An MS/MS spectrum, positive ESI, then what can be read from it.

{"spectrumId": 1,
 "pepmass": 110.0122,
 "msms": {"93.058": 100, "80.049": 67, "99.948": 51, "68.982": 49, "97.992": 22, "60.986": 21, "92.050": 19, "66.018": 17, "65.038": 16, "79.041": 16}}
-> No confident formula. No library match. tR 143 s.

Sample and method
Species: Nocardia
Instrument: maXis
Preparation in this study: Cultures grown in DMBgly, KsB, MM9 or R4 media; extracts analysed by LC-MS/MS on a maXis qTOF.
Strain: IFM0406
Medium: MM9
Data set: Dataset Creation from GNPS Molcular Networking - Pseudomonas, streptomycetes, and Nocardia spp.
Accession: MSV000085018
